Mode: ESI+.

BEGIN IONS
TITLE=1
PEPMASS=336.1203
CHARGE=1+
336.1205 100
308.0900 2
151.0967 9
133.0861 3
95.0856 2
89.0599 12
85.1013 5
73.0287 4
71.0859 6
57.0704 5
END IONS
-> Ion C18H19NNaO4+, likely [M+Na]+ of C18H19NO4; structure open. Confidence 0.77. RT 5.5 min.
Peak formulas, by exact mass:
m/z 336.1205 precursor
m/z 308.0900 C16H15NNaO4+ (loss of C2H4)
m/z 95.0856 C7H11+
m/z 85.1013 C6H13+
m/z 73.0287 C3H5O2+
m/z 71.0859 C5H11+
m/z 57.0704 C4H9+
Candidates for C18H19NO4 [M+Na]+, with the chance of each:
Coumarin 314, CCOC(=O)c1cc2cc3c4c(c2oc1=O)CCCN4CCC3: 0.18
something else: 0.82

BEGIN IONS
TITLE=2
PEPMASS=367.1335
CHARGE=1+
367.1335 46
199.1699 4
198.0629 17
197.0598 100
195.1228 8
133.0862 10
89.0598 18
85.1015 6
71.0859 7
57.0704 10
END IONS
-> Ion formula probably C25H19O3+. Confidence 0.69. RT 5.5 min.
Peak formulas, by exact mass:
m/z 367.1335 precursor
m/z 197.0598 C13H9O2+
Candidates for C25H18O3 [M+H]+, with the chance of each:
bis(4-phenoxyphenyl)methanone, O=C(c1ccc(Oc2ccccc2)cc1)c1ccc(Oc2ccccc2)cc1: 0.28
bis[4-(4-hydroxyphenyl)phenyl]methanone, O=C(c1ccc(-c2ccc(O)cc2)cc1)c1ccc(-c2ccc(O)cc2)cc1: 0.15
bis(4-hydroxy-3-phenylphenyl)methanone, O=C(c1ccc(O)c(-c2ccccc2)c1)c1ccc(O)c(-c2ccccc2)c1: 0.07
bis(4-hydroxy-2-phenylphenyl)methanone, O=C(c1ccc(O)cc1-c1ccccc1)c1ccc(O)cc1-c1ccccc1: 0.05
something else: 0.45

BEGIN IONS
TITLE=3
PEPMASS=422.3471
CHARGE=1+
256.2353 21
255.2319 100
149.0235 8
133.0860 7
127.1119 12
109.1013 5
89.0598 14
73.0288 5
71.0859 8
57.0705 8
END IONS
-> Ion formula probably C22H48NO6+. Much of the strong signal is not assigned to this ion. RT 5.5 min.

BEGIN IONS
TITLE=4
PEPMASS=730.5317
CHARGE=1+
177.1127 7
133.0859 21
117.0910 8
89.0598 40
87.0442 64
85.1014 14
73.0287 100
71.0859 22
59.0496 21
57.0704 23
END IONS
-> Ion formula probably C36H76NO13+. This spectrum alone may not be enough to confirm it. Confidence 0.60. RT 5.6 min.
Peak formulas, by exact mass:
m/z 177.1127 C8H17O4+
m/z 133.0859 C6H13O3+
m/z 117.0910 C6H13O2+
m/z 89.0598 C4H9O2+
m/z 87.0442 C4H7O2+
m/z 85.1014 C6H13+
m/z 73.0287 C3H5O2+
m/z 71.0859 C5H11+
m/z 59.0496 C3H7O+
m/z 57.0704 C4H9+

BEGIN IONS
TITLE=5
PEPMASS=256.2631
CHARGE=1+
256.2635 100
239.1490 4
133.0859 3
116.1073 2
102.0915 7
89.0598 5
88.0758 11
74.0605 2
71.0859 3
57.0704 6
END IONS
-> [M+H]+ of C16H33NO; probably Palmitamide, CCCCCCCCCCCCCCCC(N)=O or a near isomer. Class: Fatty Acyls. Confidence 0.85. RT 5.6 min.
Peak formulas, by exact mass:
m/z 256.2635 precursor
m/z 116.1073 C6H14NO+
m/z 102.0915 C5H12NO+
m/z 88.0758 C4H10NO+
m/z 74.0605 C3H8NO+
m/z 71.0859 C5H11+
m/z 57.0704 C4H9+
Candidates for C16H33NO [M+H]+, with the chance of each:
Palmitamide, CCCCCCCCCCCCCCCC(N)=O: 0.85
something else: 0.15

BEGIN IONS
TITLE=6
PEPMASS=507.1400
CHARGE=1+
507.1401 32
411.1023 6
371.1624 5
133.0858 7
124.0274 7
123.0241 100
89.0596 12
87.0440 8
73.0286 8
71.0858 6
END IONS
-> By mass alone: 89.0596 C4H9O2+, 87.0440 C4H7O2+, 73.0286 C3H5O2+, 71.0858 C5H11+. No formula scored well. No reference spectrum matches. RT 5.6 min.

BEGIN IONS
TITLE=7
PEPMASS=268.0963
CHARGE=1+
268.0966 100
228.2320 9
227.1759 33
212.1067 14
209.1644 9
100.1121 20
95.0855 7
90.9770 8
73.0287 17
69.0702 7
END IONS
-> Ion formula probably C16H14NO3+. This spectrum alone may not be enough to confirm it. RT 5.6 min.

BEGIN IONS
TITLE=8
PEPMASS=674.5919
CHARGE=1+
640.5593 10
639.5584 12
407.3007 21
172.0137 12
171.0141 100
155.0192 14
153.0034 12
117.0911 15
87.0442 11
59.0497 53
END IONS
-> Losses from the precursor: H2O + NH3 to 639.5584. By mass alone: 87.0442 C4H7O2+, 59.0497 C3H7O+. No formula scored well. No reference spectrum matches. RT 5.6 min.

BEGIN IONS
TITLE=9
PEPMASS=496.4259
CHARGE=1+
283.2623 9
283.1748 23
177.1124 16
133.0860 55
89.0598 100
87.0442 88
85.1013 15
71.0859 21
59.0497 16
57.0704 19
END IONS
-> By mass alone: 89.0598 C4H9O2+, 87.0442 C4H7O2+, 85.1013 C6H13+, 71.0859 C5H11+, 59.0497 C3H7O+, 57.0704 C4H9+. Often a marker: 89.0598 (polyethylene glycol unit); isomers are possible. No formula scored well. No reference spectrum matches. RT 5.6 min.

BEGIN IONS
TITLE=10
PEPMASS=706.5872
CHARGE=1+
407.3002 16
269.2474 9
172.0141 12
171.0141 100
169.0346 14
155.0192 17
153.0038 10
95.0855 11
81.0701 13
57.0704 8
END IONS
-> By mass alone: 95.0855 C7H11+, 81.0701 C6H9+, 57.0704 C4H9+. No formula scored well. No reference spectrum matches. RT 5.6 min.

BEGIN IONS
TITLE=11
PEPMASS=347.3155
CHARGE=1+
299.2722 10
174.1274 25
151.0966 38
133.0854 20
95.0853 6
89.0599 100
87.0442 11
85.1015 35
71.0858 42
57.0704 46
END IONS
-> Tentatively 2-[2-(2-tetradecoxyethoxy)ethoxy]ethanol, CCCCCCCCCCCCCCOCCOCCOCCO or a related isomer (C20H42O4, [M+H]+). Class: Organooxygen compounds. Confidence 0.69. RT 5.7 min.
Peak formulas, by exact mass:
m/z 151.0966 C6H15O4+
m/z 95.0853 C7H11+
m/z 87.0442 C4H7O2+
m/z 85.1015 C6H13+
m/z 71.0858 C5H11+
m/z 57.0704 C4H9+
Candidates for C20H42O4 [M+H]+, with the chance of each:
2-[2-(2-tetradecoxyethoxy)ethoxy]ethanol, CCCCCCCCCCCCCCOCCOCCOCCO: 0.69
something else: 0.31

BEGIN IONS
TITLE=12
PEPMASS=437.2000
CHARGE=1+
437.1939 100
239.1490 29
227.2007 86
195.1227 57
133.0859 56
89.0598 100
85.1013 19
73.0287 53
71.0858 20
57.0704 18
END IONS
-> By mass alone: 89.0598 C4H9O2+, 85.1013 C6H13+, 73.0287 C3H5O2+, 71.0858 C5H11+, 57.0704 C4H9+. Often a marker: 89.0598 (polyethylene glycol unit); isomers are possible. Ranked ion formulas (unconfirmed): C19H33O11+, score 0.42; C23H33O6S+, score 0.12. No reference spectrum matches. RT 5.7 min.

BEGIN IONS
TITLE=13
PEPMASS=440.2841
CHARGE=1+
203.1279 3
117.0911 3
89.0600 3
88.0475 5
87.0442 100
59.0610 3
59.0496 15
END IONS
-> Ranked ion formulas (unconfirmed): C20H42NO9+, score 0.52. Top candidate: [M+NH4]+ of C20H38O9. Under C20H42NO9+: assigned ions: 87.0442 C4H7O2+, 59.0496 C3H7O+. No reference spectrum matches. RT 5.7 min.

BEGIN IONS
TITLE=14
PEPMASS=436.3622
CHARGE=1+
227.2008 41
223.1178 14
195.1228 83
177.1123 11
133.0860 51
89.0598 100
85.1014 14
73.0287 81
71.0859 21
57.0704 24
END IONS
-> Ion C23H50NO6+, likely [M+NH4]+ of C23H46O6; structure open. Class: Carboxylic acids and derivatives. Confidence 0.89. RT 5.7 min.
Peak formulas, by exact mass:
m/z 227.2008 C14H27O2+
m/z 223.1178 C9H19O6+
m/z 195.1228 C8H19O5+
m/z 85.1014 C6H13+
m/z 73.0287 C3H5O2+
m/z 71.0859 C5H11+
m/z 57.0704 C4H9+
Candidates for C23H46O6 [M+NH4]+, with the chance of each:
CCCCCCCCCCCCCCOCCOCCOCCOCCOC=O (in silico): 0.21
something else: 0.79

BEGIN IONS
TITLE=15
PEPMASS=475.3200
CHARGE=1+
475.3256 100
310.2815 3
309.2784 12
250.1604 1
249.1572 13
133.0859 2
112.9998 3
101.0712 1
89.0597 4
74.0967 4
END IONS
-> By mass alone: 101.0712 C4H9N2O+, 89.0597 C4H9O2+, 74.0967 C4H12N+. Often a marker: 89.0597 (polyethylene glycol unit); isomers are possible. No formula scored well. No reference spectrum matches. RT 5.7 min.

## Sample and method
Mass spectrometer: Q Exactive
Preparation in this study: Thermo Vanquish UHPLC coupled to Q Exactive, data-dependent acquisition, positive ionisation mode.
Sample: material: standard mix; method: Q Exactive, Vanquish, DDA, positive mode; run type: standard
Data set: cyclic peptide 94NPD2 - positive mode
Keywords: gnps
Repository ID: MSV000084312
